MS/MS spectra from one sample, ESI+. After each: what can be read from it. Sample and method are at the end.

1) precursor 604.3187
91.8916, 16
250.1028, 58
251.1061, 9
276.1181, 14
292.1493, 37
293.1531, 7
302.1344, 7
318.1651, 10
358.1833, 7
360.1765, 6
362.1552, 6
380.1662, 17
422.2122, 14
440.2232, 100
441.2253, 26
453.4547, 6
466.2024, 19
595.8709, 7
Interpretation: C35H43FN3O5+; most likely C35H39FN2O5 as [M+NH4]+. No structure assigned. Class: Pyrroles. It comes off at 292 s.
Peaks: m/z 250.1028 C17H13FN+; m/z 276.1181 C19H15FN+; m/z 292.1493 C20H19FN+; m/z 302.1344 C21H17FN+; m/z 318.1651 C22H21FN+; m/z 358.1833 C21H25FNO3+; m/z 360.1765 C24H23FNO+; m/z 362.1552 C23H21FNO2+; m/z 466.2024 C27H29FNO5+
Structure candidates for C35H39FN2O5 [M+NH4]+, most likely first: CCOC(=O)CC(O)CC(O)CCn1c(-c2ccc(F)cc2)c(-c2ccccc2)c(C(=O)Nc2ccccc2)c1C(C)C: 0.13; not listed: 0.87

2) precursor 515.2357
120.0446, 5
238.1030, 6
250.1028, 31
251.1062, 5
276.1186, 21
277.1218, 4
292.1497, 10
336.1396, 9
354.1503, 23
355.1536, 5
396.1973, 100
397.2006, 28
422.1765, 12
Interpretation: Likely CC(C)c1c(C(=O)Nc2ccccc2)c(-c2ccccc2)c(-c2ccc(F)cc2)n1CCC(O)CC(=O)O (C31H31FN2O4, [M+H]+). Class: Pyrroles. It comes off at 300 s.
Peaks: m/z 120.0446 C7H6NO+; m/z 238.1030 C16H13FN+; m/z 250.1028 C17H13FN+; m/z 276.1186 C19H15FN+; m/z 292.1497 C20H19FN+
Structure candidates for C31H31FN2O4 [M+H]+, most likely first: CC(C)c1c(C(=O)Nc2ccccc2)c(-c2ccccc2)c(-c2ccc(F)cc2)n1CCC(O)CC(=O)O: 0.71; not listed: 0.29

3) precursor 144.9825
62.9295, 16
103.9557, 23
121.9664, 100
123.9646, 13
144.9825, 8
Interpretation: Likely inorganic or metal-containing ion. It comes off at 300 s.

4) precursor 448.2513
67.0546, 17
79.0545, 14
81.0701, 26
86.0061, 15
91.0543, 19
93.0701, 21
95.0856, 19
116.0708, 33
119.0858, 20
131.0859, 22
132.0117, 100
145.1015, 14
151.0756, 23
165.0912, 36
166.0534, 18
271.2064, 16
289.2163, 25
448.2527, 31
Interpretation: Formula candidates: C25H38NO4S+, score 0.78. If right, neutral C25H37NO4S, [M+H]+. Assuming C25H38NO4S+: peaks explained: 289.2163 C19H29O2+, 271.2064 C19H27O+, 166.0534 C5H12NO3S+, 165.0912 C10H13O2+, 151.0756 C9H11O2+, 145.1015 C11H13+, 132.0117 C4H6NO2S+, 131.0859 C10H11+, 119.0858 C9H11+, 116.0708 C5H10NO2+, 95.0856 C7H11+, 93.0701 C7H9+, 91.0543 C7H7+, 86.0061 C3H4NS+, 81.0701 C6H9+, 79.0545 C6H7+, 67.0546 C5H7+. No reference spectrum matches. It comes off at 297 s.

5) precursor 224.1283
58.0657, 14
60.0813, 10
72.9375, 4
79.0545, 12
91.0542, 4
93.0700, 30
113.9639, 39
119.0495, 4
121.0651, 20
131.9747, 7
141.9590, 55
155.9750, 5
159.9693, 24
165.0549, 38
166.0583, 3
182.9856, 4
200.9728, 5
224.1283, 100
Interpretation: Ion formula C12H18NO3+; adduct and structure open. It comes off at 300 s.

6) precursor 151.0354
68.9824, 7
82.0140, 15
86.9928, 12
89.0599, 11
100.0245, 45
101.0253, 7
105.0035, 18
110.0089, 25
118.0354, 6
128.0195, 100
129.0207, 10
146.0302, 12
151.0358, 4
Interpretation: Reads as magnesium adduct ion (MgC5H7N2O2+). It comes off at 286 s.

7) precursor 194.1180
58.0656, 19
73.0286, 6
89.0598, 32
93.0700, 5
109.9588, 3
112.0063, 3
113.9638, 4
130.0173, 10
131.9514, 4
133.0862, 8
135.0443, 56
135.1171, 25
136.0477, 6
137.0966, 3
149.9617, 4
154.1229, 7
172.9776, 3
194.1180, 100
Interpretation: Tentative composition C11H16NO2+. It comes off at 296 s.
Peaks: m/z 58.0656 C3H8N+; m/z 73.0286 C3H5O2+; m/z 93.0700 C7H9+; m/z 135.0443 C8H7O2+; m/z 135.1171 C10H15+; m/z 137.0966 C9H13O+; m/z 194.1180 C11H16NO2+ (precursor)
Structure candidates, most likely first: (3-carboxyphenyl)methyl-trimethylazanium, C[N+](C)(C)Cc1cccc(C(=O)O)c1 as [M]+: 0.30; (4-carboxyphenyl)methyl-trimethylazanium, C[N+](C)(C)Cc1ccc(C(=O)O)cc1 as [M]+: 0.17; 1,3-Benzodioxolylbutanamine, CCC(N)Cc1ccc2c(c1)OCO2 as [M+H]+: 0.07; not listed: 0.46

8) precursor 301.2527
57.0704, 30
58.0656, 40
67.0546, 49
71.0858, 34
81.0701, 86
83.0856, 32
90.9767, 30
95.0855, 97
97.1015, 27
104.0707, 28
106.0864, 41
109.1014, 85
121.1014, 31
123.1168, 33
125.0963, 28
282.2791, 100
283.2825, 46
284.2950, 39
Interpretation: Small ions: 125.0963 C8H13O+, 123.1168 C9H15+, 121.1014 C9H13+, 109.1014 C8H13+, 97.1015 C7H13+, 95.0855 C7H11+, 83.0856 C6H11+, 81.0701 C6H9+, 71.0858 C5H11+, 67.0546 C5H7+, 58.0656 C3H8N+, 57.0704 C4H9+. No formula scored well. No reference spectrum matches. It comes off at 301 s.

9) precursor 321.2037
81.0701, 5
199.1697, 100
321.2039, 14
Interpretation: C17H30NaO4+; most likely C17H30O4 as [M+Na]+. No structure assigned. Another ion of the same compound would help confirm this. It comes off at 296 s.
Peaks: m/z 81.0701 C6H9+; m/z 199.1697 C12H23O2+; m/z 321.2039 C17H30NaO4+ (precursor)

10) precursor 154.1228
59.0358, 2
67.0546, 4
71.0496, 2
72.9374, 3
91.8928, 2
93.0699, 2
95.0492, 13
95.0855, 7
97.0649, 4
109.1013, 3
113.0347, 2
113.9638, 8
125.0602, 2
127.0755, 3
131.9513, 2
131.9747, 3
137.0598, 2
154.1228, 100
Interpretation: Tentative composition C9H16NO+. It comes off at 287 s.
Peaks: m/z 67.0546 C5H7+; m/z 71.0496 C4H7O+; m/z 93.0699 C7H9+; m/z 95.0492 C6H7O+; m/z 95.0855 C7H11+; m/z 97.0649 C6H9O+; m/z 109.1013 C8H13+; m/z 154.1228 C9H16NO+ (precursor)
Structure candidates, most likely first: 5-Methylfurmethide, Cc1ccc(C[N+](C)(C)C)o1 as [M]+: 0.06; Gabapentin-lactam, O=C1CC2(CCCCC2)CN1 as [M+H]+: 0.06; not listed: 0.88

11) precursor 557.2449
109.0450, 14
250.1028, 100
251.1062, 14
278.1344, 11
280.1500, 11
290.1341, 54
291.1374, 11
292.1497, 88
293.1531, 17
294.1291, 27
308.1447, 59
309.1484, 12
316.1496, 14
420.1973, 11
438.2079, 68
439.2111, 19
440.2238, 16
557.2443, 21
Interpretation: C33H34FN2O5+; most likely C33H33FN2O5 as [M+H]+. No structure assigned. It comes off at 289 s.
Peaks: m/z 109.0450 C7H6F+; m/z 250.1028 C17H13FN+; m/z 278.1344 C19H17FN+; m/z 280.1500 C19H19FN+; m/z 290.1341 C20H17FN+; m/z 292.1497 C20H19FN+; m/z 316.1496 C22H19FN+; m/z 557.2443 C33H34FN2O5+ (precursor)
Structure candidates for C33H33FN2O5 [M+H]+, most likely first: CC(C)c1c(OC(=O)Nc2ccccc2)c(-c2ccccc2)c(-c2ccc(F)cc2)n1CCC1CC(O)CC(=O)O1: 0.17; CC(C)c1c(C(=O)Nc2ccccc2)c(-c2ccccc2)c(-c2ccc(F)cc2)n1CCC(O)CC(=O)CC(=O)O: 0.07; not listed: 0.76

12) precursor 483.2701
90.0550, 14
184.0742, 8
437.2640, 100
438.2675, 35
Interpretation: Mass differences fit CH2O2 to 437.2640. Small ions: 90.0550 C3H8NO2+. No formula scored well. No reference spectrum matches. It comes off at 298 s.

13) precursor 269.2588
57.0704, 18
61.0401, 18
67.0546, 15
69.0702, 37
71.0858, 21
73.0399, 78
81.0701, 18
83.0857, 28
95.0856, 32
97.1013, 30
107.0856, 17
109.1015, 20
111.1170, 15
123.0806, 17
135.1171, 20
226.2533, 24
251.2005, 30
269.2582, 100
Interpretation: C16H33N2O+; most likely C16H32N2O as [M+H]+. No structure assigned. It comes off at 294 s.
Peaks: m/z 57.0704 C4H9+; m/z 67.0546 C5H7+; m/z 69.0702 C5H9+; m/z 71.0858 C5H11+; m/z 73.0399 C2H5N2O+; m/z 81.0701 C6H9+; m/z 83.0857 C6H11+; m/z 95.0856 C7H11+; m/z 97.1013 C7H13+; m/z 107.0856 C8H11+; m/z 109.1015 C8H13+; m/z 111.1170 C8H15+; m/z 123.0806 C8H11O+; m/z 135.1171 C10H15+; m/z 226.2533 C15H32N+; m/z 269.2582 C16H33N2O+ (precursor)

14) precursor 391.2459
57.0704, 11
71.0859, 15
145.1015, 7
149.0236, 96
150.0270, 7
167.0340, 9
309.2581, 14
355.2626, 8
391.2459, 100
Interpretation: C21H36NaO5+; most likely C21H36O5 as [M+Na]+. No structure assigned. This scan alone may not settle the call. It comes off at 288 s.
Peaks: m/z 57.0704 C4H9+; m/z 71.0859 C5H11+; m/z 145.1015 C11H13+; m/z 149.0236 C8H5O3+; m/z 167.0340 C8H7O4+; m/z 391.2459 C21H36NaO5+ (precursor)

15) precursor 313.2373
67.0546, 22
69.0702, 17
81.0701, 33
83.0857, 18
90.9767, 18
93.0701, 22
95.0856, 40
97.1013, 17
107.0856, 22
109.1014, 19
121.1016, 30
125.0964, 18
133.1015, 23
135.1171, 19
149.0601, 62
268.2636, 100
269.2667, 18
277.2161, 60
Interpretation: C18H33O4+; most likely C18H32O4 as [M+H]+. No structure assigned. It comes off at 292 s.
Peaks: m/z 67.0546 C5H7+; m/z 69.0702 C5H9+; m/z 81.0701 C6H9+; m/z 83.0857 C6H11+; m/z 93.0701 C7H9+; m/z 95.0856 C7H11+; m/z 97.1013 C7H13+; m/z 107.0856 C8H11+; m/z 109.1014 C8H13+; m/z 121.1016 C9H13+; m/z 125.0964 C8H13O+; m/z 133.1015 C10H13+; m/z 135.1171 C10H15+; m/z 149.0601 C9H9O2+; m/z 277.2161 C18H29O2+

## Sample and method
Species: Homo sapiens
MS platform: Q Exactive
Study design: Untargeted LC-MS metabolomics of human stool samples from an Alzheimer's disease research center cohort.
Sample metadata: material: stool
Title: U19 Stanford ADRC Samples
